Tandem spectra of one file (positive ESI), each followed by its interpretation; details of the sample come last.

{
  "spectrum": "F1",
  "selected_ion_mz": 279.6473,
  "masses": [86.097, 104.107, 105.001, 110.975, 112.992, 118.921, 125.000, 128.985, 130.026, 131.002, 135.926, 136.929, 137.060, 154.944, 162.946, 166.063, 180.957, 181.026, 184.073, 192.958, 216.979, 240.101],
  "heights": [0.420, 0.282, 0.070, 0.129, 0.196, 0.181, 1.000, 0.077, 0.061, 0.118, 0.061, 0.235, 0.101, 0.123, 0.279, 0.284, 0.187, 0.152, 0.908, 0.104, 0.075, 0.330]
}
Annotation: No formula scored well. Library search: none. tR 6.8 min.

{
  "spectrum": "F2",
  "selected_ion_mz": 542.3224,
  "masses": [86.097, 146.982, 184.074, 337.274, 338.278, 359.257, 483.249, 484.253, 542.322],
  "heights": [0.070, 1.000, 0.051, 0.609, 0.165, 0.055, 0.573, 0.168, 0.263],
  "annotation": ["C5H12N+", "C2H5NaO4P+", "", "C21H37O3+", "", "C21H36NaO3+", "C23H41NaO7P+ (loss of C3H9N)", "", "C26H50NNaO7P+ (precursor)"]
}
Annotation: Ion C26H50NNaO7P+, likely [M+Na]+ of C26H50NO7P; structure open. Likely class: Glycerophospholipids. tR 6.8 min.

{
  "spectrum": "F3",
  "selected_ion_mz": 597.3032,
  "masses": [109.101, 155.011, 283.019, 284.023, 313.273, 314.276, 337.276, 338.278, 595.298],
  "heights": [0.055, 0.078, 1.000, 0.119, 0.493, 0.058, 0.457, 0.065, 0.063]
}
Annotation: Ion formula C27H50O12P+; adduct and structure open. A better scan would help confirm this. tR 6.7 min.

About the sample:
Source given for the study: food metagenome
Acquired on: maXis
Preparation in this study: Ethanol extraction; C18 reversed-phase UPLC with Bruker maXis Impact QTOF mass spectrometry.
This injection: material: food; extract: ethanol; method: C18 RP-UPLC, Bruker maXis Impact QTOF
Data set: ONR - Human Diet - QTOF
Repository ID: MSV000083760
